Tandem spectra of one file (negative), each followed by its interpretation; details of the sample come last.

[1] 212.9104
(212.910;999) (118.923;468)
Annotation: Reads as inorganic or metal-containing ion. Confidence 0.80. Observed at 2362 s. Energy setting: 21.5.

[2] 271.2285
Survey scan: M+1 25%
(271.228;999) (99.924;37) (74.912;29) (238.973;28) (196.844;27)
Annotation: Best ion formula, uncertain: C16H31O3-. A better scan would help confirm this. Observed at 2361 s. Energy setting: 21.5.

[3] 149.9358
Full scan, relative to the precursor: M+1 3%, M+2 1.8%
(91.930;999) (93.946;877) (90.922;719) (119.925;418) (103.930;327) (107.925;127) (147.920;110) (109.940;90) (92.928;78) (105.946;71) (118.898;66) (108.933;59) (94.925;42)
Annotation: Reads as inorganic or metal-containing ion. Confidence 0.80. Observed at 2363 s. Energy setting: 21.5.

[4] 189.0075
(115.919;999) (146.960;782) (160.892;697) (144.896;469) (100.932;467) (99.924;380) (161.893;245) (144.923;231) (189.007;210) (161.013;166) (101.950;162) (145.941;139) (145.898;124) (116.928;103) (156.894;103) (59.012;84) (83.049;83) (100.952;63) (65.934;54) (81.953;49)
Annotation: Reads as inorganic or metal-containing ion. Confidence 0.80. Observed at 2364 s. Energy setting: 21.5.

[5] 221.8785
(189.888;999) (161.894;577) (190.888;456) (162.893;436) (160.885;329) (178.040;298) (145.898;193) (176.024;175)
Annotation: Reads as inorganic or metal-containing ion. Confidence 0.80. Observed at 2363 s. Energy setting: 21.5.

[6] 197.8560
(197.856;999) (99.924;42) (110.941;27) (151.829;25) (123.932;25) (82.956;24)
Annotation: Reads as inorganic or metal-containing ion. Confidence 0.65. Observed at 2361 s. Energy setting: 21.5.

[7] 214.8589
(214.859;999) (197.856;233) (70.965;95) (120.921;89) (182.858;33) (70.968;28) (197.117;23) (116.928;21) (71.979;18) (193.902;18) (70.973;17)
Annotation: Reads as inorganic or metal-containing ion. Confidence 0.80. Observed at 2362 s. Energy setting: 21.5.

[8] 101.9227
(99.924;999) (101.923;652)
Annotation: Reads as inorganic or metal-containing ion. A better scan would help confirm this. Confidence 0.78. The spectrum may be mixed. Observed at 2362 s. Energy setting: 21.5.

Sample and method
Organism or sample type: Solanum lycopersicum
Acquired on: Thermo Q Exactive Plus Orbitrap
Preparation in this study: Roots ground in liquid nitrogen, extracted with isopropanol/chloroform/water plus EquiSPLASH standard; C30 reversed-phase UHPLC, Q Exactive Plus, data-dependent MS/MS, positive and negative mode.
Run details: method: C30 reversed phase, negative mode; treatment: hypoxia (48 h waterlogging); material: roots; strain: Moneymaker; extract: isopropanol/chloroform/methanol lipid extraction
Study: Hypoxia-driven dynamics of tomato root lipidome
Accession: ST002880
